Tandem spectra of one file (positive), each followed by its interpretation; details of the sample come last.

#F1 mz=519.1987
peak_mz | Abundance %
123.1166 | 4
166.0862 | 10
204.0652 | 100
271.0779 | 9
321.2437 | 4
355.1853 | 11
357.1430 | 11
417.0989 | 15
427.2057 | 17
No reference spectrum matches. Formula candidates: C26H35N2O5S2+ 0.11. Retention 333 s.

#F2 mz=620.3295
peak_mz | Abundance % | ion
109.1014 | 9 | C8H13+
123.1169 | 36 | C9H15+
153.0909 | 40 | C9H13O2+
199.0967 | 40 | C10H15O4+
301.2141 | 36 | 
319.2263 | 100 | C20H31O3+
334.8764 | 12 | 
334.9144 | 16 | 
337.2368 | 12 | C20H33O4+
620.3349 | 15 | C29H50NO13+ (precursor)
Tentative composition C29H50NO13+. Confidence 0.78. Retention 339 s.

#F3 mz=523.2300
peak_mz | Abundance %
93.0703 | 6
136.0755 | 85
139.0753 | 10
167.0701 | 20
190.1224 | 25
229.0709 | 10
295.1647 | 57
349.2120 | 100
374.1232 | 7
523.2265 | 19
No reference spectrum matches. Formula candidates: C25H35N2O10+ 0.26; C26H39N2O5S2+ 0.11. Fragments with one fitting formula: 93.0703 C7H9+. Retention 343 s.

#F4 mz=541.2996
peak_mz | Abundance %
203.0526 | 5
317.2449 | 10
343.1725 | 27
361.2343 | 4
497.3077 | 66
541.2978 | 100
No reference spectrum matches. Formula candidates: C26H46NaO10+ 0.09. Retention 332 s.

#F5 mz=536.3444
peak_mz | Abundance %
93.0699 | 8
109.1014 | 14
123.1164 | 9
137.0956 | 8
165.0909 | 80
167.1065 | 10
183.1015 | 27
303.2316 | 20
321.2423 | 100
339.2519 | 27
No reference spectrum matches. No formula scored well. Fragments with one fitting formula: 123.1164 C9H15+, 109.1014 C8H13+, 93.0699 C7H9+. Retention 342 s.

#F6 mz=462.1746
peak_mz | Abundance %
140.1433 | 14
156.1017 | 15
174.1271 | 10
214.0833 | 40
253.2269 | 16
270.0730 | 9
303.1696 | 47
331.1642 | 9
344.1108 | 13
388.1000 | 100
Tentative composition C23H28NO9+. This scan alone may not settle the call. Retention 351 s.

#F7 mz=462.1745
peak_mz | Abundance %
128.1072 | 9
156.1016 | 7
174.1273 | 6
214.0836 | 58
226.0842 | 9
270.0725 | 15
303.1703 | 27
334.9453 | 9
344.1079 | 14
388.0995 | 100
Tentative composition C23H28NO9+. This scan alone may not settle the call. Retention 352 s.

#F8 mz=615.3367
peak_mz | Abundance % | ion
169.9493 | 3 | 
245.0624 | 4 | C8H14NaO7+
289.0527 | 21 | C9H14NaO9+
311.1830 | 5 | C15H28NaO5+
349.2698 | 22 | 
367.2831 | 14 | 
529.3324 | 4 | 
571.3464 | 24 | C28H52NaO10+
587.3362 | 4 | 
615.3337 | 100 | C29H52NaO12+ (precursor)
C29H52NaO12+; most likely C29H52O12 as [M+Na]+. No structure assigned. Confidence 0.90. Retention 348 s.

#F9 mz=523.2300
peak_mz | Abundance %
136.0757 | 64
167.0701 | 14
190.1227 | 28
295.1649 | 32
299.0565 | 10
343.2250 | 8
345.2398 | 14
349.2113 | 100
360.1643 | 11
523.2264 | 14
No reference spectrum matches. Formula candidates: C26H39N2O5S2+ 0.12. Retention 335 s.

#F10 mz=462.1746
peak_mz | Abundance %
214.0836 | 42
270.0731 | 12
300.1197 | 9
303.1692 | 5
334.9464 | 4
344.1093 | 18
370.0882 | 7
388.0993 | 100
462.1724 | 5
Tentative composition C23H28NO9+. This scan alone may not settle the call. Retention 350 s.

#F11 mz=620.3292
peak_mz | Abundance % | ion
123.1169 | 22 | C9H15+
153.0908 | 41 | C9H13O2+
181.0854 | 9 | C10H13O3+
195.1017 | 8 | C11H15O3+
199.0964 | 33 | C10H15O4+
213.1118 | 10 | C11H17O4+
301.2162 | 22 | C20H29O2+
319.2263 | 100 | C20H31O3+
334.9195 | 12 | 
337.2374 | 14 | C20H33O4+
Tentative composition C29H50NO13+. Confidence 0.78. Retention 342 s.

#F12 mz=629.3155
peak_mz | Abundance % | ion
381.2610 | 10 | C20H38NaO5+
543.3123 | 13 | C26H48NaO10+
585.3240 | 66 | C28H50NaO11+
611.3019 | 6 | C29H48NaO12+
629.3129 | 100 | C29H50NaO13+ (precursor)
Tentative composition C29H50NaO13+. This scan alone may not settle the call. Confidence 0.72. Retention 334 s.

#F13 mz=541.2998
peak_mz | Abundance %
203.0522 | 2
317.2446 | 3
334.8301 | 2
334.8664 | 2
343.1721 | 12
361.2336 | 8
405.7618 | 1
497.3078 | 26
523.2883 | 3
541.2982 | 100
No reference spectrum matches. Formula candidates: C27H42N4NaO6+ 0.13. Precursor loses H2O to 523.2883. Retention 334 s.

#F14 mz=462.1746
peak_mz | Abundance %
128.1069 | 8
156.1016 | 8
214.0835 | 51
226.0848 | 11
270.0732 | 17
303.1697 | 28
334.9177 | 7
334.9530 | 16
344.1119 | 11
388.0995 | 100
Tentative composition C23H28NO9+. This scan alone may not settle the call. Retention 353 s.

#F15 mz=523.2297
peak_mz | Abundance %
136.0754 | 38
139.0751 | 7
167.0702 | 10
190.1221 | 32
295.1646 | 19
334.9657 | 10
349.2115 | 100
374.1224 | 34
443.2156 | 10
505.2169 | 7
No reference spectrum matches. Formula candidates: C25H35N2O10+ 0.18. Retention 355 s.

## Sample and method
Organism: Iris germanica
Instrument: Orbitrap Fusion
Setting: botanical garden, adult live plants
Material: leaf
Study: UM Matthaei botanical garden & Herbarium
Keywords: Plant peptides
